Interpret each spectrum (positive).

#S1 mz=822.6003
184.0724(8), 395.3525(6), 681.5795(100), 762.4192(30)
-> Composition C47H85NO8P+; not identified further. Eluted at 7.6 min.

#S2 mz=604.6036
252.2705(4), 264.2688(42) C18H34N+, 282.2835(6), 326.3800(12),
574.5848(2), 586.5801(7), 586.6021(5), 604.6008(100) C40H78NO2+ (precursor)
-> Ion formula probably C40H78NO2+. This scan alone may not settle the call. (p = 0.72). Eluted at 7.9 min.

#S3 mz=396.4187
118.1203(5), 272.2955(100) C17H38NO+ loss of C9H16, 396.4172(58) C26H54NO+ (precursor)
-> Ion formula probably C26H54NO+. (p = 0.90). Eluted at 9.1 min.

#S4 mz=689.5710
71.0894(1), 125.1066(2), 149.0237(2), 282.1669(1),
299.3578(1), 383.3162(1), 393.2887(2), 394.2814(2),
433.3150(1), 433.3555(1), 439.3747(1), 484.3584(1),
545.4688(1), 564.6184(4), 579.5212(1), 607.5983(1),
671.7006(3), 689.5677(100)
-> Ion formula probably C41H78NaO6+. Another ion of the same compound would help confirm this. Eluted at 9.2 min.

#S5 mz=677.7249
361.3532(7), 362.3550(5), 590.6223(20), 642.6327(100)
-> Reads as inorganic or metal-containing ion. (p = 0.80). Eluted at 9.4 min.

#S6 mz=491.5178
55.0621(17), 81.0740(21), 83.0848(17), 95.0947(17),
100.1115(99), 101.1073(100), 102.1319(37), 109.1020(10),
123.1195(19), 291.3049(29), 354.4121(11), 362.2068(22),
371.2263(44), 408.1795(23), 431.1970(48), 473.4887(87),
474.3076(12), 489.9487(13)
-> By mass alone: 109.1020 C8H13+, 101.1073 C5H13N2+, 100.1115 C6H14N+, 83.0848 C6H11+. Eluted at 9.8 min.

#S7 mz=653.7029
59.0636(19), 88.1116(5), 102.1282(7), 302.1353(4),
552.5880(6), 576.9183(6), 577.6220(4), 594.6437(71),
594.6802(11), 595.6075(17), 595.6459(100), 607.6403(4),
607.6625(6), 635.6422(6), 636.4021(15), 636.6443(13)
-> By mass alone: 102.1282 C6H16N+, 88.1116 C5H14N+. Candidate ion formulas, none certain: C41H89N4O+, score 0.11. Eluted at 9.7 min.

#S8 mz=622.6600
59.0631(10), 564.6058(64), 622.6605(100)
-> Candidate ion formulas, none certain: C40H84N3O+, score 0.16. Eluted at 9.3 min.

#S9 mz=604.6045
264.2673(29) C18H34N+, 282.2788(5) C18H36NO+, 326.3788(6) C22H48N+, 334.1932(4),
354.4005(3), 574.5895(3) C39H76NO+ loss of CH2O, 586.5698(2), 586.5977(5),
586.6237(1), 604.6021(100) C40H78NO2+ (precursor)
-> Ion formula probably C40H78NO2+. (p = 0.87). Eluted at 8.5 min.

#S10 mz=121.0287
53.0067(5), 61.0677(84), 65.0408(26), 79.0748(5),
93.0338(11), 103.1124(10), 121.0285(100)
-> Composition C7H5O2+; not identified further. Eluted at 11.0 min.

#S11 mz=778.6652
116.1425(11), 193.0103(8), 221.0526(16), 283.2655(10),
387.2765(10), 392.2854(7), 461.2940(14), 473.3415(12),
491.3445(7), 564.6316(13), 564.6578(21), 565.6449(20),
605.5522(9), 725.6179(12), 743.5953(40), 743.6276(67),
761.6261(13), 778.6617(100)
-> Losses from the precursor: H2O + NH3 to 743.6276. By mass alone: 116.1425 C7H18N+. Eluted at 10.8 min.

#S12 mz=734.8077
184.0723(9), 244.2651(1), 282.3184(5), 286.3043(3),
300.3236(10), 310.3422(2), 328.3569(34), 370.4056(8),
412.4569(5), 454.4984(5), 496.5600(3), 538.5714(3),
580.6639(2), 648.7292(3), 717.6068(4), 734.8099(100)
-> Candidate ion formulas, none certain: C50H104NO+, score 0.20. Eluted at 12.5 min.

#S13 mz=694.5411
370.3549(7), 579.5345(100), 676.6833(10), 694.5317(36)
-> Ion formula probably C37H77NO8P+. This scan alone may not settle the call. Eluted at 10.8 min.

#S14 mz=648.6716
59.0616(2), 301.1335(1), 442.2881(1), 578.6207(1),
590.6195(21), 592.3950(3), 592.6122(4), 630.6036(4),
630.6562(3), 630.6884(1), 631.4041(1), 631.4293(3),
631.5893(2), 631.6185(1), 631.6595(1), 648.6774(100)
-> Reads as inorganic or metal-containing ion. This scan alone may not settle the call. (p = 0.72). Eluted at 9.5 min.

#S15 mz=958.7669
301.1393(22) C16H22NaO4+, 663.4554(10), 680.6190(100), 900.7310(12),
958.7750(35) C56H105NNaO9+ (precursor)
-> Ion formula probably C56H105NNaO9+. Another ion of the same compound would help confirm this. (p = 0.80). Eluted at 9.3 min.

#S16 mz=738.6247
164.0059(1), 236.2405(1), 252.2707(1), 264.2673(16) C18H34N+,
282.2784(2) C18H36NO+, 312.3335(1), 315.2792(1), 540.5394(1),
546.5641(2), 558.5617(5) C38H72NO+ loss of C6H12O6, 558.5902(1), 560.5712(2),
575.5455(2) C41H69N+•, 576.5670(3) C38H74NO2+ loss of C6H10O5, 597.5064(1) C36H69O6+ loss of C8H15NO, 695.4967(8),
738.6198(100) C44H84NO7+ (precursor)
-> A weak lead: HexCer 38:1;O2, C44H85NO8, [M+H-H2O]+. This scan alone may not settle the call. (p = 0.69). Eluted at 7.4 min.

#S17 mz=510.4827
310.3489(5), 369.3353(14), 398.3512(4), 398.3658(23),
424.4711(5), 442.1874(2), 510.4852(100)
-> Ion formula probably C30H65NNaO3+. Another ion of the same compound would help confirm this. Eluted at 8.2 min.

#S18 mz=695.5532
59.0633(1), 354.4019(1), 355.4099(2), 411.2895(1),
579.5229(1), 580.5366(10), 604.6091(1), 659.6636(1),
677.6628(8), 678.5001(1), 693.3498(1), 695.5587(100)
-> Ion formula probably C43H76NaO5+. Another ion of the same compound would help confirm this. Eluted at 8.4 min.

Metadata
Organism: Mus musculus
Time: 16 weeks of age
Material: dorsal root ganglia
Treatment: control diet
Strain: C57BL/6
Dataset: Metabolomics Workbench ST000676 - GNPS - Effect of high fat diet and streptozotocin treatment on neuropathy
